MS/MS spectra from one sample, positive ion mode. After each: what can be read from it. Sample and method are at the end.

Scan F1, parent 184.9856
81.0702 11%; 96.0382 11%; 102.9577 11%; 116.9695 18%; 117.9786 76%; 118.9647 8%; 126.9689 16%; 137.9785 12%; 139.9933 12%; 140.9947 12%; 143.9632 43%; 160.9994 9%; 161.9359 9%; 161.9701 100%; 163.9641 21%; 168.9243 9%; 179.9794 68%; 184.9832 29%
Reads as inorganic or metal-containing ion. Observed at 768 s.

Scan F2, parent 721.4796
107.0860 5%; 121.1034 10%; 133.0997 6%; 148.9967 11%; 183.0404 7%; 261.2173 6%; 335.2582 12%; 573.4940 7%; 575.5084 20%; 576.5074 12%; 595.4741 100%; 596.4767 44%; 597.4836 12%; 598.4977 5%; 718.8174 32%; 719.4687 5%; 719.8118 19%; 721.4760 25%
Likely formula C41H69O8P ([M+H]+, ion C41H70O8P+). Observed at 766 s.
Chance of each structure for C41H69O8P [M+H]+: CCC=CCC=CCC=CCCCCCCCC(=O)OCC(COP(=O)(O)OCC)OC(=O)CCCCCCCC=CCC=CCC=CCC (0.30) | CCC=CCC=CCC=CCCCCCCCCCC(=O)OC(COC(=O)CCCCCC=CCC=CCC=CCC)COP(=O)(O)OCC (0.10) | not listed (0.60)
Fragment ions: m/z 107.0860 C8H11+ | m/z 133.0997 C10H13+ | m/z 183.0404 C5H12O5P+ | m/z 335.2582 C21H35O3+

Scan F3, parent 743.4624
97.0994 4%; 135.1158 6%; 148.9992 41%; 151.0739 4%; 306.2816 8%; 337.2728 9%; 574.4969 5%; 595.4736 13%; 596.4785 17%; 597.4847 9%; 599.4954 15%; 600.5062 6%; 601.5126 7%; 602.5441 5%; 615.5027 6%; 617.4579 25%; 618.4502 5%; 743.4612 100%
Tentatively the lipid PA 38:6 (C41H69O8P, [M+Na]+). Another ion of the same compound would help confirm this. Observed at 760 s.
Fragment ions: m/z 135.1158 C10H15+ | m/z 615.5027 C39H67O5+ (C2H2NaO3P lost) | m/z 743.4612 precursor

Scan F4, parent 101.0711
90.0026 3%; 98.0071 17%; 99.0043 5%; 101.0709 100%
Ion formula probably C4H9N2O+. Observed at 762 s.

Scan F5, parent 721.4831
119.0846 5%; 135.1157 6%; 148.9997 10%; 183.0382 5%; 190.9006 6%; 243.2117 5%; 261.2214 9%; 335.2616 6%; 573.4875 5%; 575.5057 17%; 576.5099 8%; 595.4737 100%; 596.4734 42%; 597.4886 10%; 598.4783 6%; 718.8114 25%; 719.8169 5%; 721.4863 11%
Likely formula C41H69O8P ([M+H]+, ion C41H70O8P+). Likely class: Glycerophospholipids. Observed at 763 s.
Chance of each structure for C41H69O8P [M+H]+: CCC=CCC=CCC=CCCCCCCCC(=O)OCC(COP(=O)(O)OCC)OC(=O)CCCCCCCC=CCC=CCC=CCC (0.30) | CCC=CCC=CCC=CCCCCCCCCCC(=O)OC(COC(=O)CCCCCC=CCC=CCC=CCC)COP(=O)(O)OCC (0.10) | not listed (0.60)
Fragment ions: m/z 119.0846 C9H11+ | m/z 135.1157 C10H15+ | m/z 148.9997 C4H6O4P+ | m/z 243.2117 C18H27+ | m/z 261.2214 C18H29O+ | m/z 573.4875 C37H65O4+ (C4H5O4P lost) | m/z 575.5057 C37H67O4+ (C4H3O4P lost) | m/z 597.4886 C39H65O4+ (C2H5O4P lost) | m/z 721.4863 precursor

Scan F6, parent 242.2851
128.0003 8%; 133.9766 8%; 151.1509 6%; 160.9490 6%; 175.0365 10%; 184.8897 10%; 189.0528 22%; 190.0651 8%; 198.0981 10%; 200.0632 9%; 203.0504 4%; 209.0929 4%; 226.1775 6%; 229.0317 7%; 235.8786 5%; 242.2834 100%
Ion formula probably C16H36N+. A better scan would help confirm this. Observed at 766 s.

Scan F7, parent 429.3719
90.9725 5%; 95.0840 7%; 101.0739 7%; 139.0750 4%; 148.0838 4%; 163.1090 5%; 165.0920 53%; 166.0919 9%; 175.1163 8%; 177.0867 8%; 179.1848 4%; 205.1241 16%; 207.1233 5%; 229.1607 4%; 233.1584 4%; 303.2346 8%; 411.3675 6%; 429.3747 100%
Ion formula C29H49O2+; adduct and structure open. Observed at 767 s.

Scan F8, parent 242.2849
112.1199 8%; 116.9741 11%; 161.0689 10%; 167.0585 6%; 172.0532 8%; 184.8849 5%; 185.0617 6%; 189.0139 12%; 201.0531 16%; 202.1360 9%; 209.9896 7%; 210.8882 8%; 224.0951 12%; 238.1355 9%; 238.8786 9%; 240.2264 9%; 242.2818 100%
Ion formula probably C16H36N+. A better scan would help confirm this. Observed at 762 s.

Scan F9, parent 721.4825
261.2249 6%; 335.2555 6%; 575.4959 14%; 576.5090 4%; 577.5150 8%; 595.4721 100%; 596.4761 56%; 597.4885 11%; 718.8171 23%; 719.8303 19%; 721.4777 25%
Likely formula C41H69O8P ([M+H]+, ion C41H70O8P+). A better scan would help confirm this. Observed at 764 s.
Chance of each structure for C41H69O8P [M+H]+: CCC=CCC=CCC=CCC=CCCCCC(=O)OC(COC(=O)CCCCCCCC=CCC=CCCCCC)COP(=O)(O)OCC (0.11) | CCC=CCC=CCC=CCCCCCCCC(=O)OCC(COP(=O)(O)OCC)OC(=O)CCCCCCCC=CCC=CCC=CCC (0.10) | CCC=CCC=CCC=CCC=CCCCCCCC(=O)OC(COC(=O)CCCCCCCC=CCC=CCCC)COP(=O)(O)OCC (0.08) | CCC=CCC=CCC=CCC=CCC=CCCCCCC(=O)OC(COC(=O)CCCCCCCC=CCCCC)COP(=O)(O)OCC (0.04) | CCC=CCC=CCC=CCCCCCCCCCC(=O)OC(COC(=O)CCCCCC=CCC=CCC=CCC)COP(=O)(O)OCC (0.03) | not listed (0.64)
Fragment ions: m/z 335.2555 C21H35O3+ | m/z 597.4885 C39H65O4+ (C2H5O4P lost) | m/z 721.4777 precursor

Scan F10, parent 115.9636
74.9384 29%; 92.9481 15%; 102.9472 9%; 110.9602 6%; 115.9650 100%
Reads as inorganic or metal-containing ion. Observed at 767 s.

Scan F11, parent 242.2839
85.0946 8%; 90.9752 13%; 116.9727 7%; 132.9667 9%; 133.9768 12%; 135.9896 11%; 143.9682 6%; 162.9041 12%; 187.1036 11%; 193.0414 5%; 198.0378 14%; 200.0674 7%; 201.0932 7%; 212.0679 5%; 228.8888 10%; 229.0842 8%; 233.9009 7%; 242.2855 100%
Ion formula probably C16H36N+. Observed at 764 s.

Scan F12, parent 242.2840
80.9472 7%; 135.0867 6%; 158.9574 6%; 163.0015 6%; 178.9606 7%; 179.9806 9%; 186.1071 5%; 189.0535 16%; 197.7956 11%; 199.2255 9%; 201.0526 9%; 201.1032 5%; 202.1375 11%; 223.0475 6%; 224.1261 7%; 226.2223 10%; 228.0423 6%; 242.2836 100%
Ion formula probably C16H36N+. Observed at 763 s.

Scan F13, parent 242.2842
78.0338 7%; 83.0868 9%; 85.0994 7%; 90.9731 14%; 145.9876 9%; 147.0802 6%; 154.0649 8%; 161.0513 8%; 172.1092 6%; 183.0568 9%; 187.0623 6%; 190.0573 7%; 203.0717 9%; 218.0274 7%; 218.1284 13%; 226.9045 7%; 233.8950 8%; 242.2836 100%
Ion formula probably C16H36N+. Observed at 767 s.

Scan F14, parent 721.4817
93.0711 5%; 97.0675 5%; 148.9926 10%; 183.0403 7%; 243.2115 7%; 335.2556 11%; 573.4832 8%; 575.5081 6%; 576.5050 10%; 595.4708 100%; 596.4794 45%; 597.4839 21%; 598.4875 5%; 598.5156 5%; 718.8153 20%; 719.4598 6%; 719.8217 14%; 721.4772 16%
Likely formula C41H69O8P ([M+H]+, ion C41H70O8P+). Observed at 759 s.
Chance of each structure for C41H69O8P [M+H]+: CCC=CCC=CCC=CCCCCCCCC(=O)OCC(COP(=O)(O)OCC)OC(=O)CCCCCCCC=CCC=CCC=CCC (0.18) | CCC=CCC=CCC=CCCCCCCCCCC(=O)OC(COC(=O)CCCCCC=CCC=CCC=CCC)COP(=O)(O)OCC (0.13) | CCC=CCC=CCC=CCC=CCCCCC(=O)OC(COC(=O)CCCCCCCC=CCC=CCCCCC)COP(=O)(O)OCC (0.09) | CCC=CCC=CCC=CCC=CCC=CCCCCCC(=O)OC(COC(=O)CCCCCCCC=CCCCC)COP(=O)(O)OCC (0.06) | CCC=CCC=CCC=CCC=CCC=CCCCC(=O)OC(COC(=O)CCCCCCCC=CCCCCCC)COP(=O)(O)OCC (0.05) | not listed (0.49)
Fragment ions: m/z 93.0711 C7H9+ | m/z 183.0403 C5H12O5P+ | m/z 243.2115 C18H27+ | m/z 335.2556 C21H35O3+ | m/z 721.4772 precursor

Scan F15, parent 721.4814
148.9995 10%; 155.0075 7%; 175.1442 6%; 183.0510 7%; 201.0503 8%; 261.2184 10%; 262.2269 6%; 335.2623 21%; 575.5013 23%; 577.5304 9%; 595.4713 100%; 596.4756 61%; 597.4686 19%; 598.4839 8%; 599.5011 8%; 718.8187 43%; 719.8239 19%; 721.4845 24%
Likely formula C41H69O8P ([M+H]+, ion C41H70O8P+). Observed at 762 s.
Chance of each structure for C41H69O8P [M+H]+: CCC=CCC=CCC=CCC=CCCCCC(=O)OC(COC(=O)CCCCCCCC=CCC=CCCCCC)COP(=O)(O)OCC (0.15) | CCC=CCC=CCC=CCCCCCCCC(=O)OCC(COP(=O)(O)OCC)OC(=O)CCCCCCCC=CCC=CCC=CCC (0.13) | CCC=CCC=CCC=CCC=CCCCCCCC(=O)OC(COC(=O)CCCCCCCC=CCC=CCCC)COP(=O)(O)OCC (0.11) | CCC=CCC=CCC=CCC=CCC=CCCCCCC(=O)OC(COC(=O)CCCCCCCC=CCCCC)COP(=O)(O)OCC (0.05) | CCC=CCC=CCC=CCCCCCCCCCC(=O)OC(COC(=O)CCCCCC=CCC=CCC=CCC)COP(=O)(O)OCC (0.04) | not listed (0.52)
Fragment ions: m/z 148.9995 C4H6O4P+ | m/z 201.0503 C5H14O6P+ | m/z 575.5013 C37H67O4+ (C4H3O4P lost) | m/z 599.5011 C39H67O4+ (C2H3O4P lost) | m/z 721.4845 precursor

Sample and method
Species: Citrus sinensis
Acquired on: maXis 4G
Study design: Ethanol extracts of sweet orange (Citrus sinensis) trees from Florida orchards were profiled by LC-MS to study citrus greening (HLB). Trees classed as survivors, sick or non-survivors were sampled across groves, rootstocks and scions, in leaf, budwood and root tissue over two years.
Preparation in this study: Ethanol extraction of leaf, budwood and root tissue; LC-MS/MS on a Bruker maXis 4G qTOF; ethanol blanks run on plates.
Sample metadata: genotype: rootstock Swingle; disease rating: 4; setting: orchard grove; material: Leaf; health: Sick; extract: ethanol; strain: Valencia scion
Title: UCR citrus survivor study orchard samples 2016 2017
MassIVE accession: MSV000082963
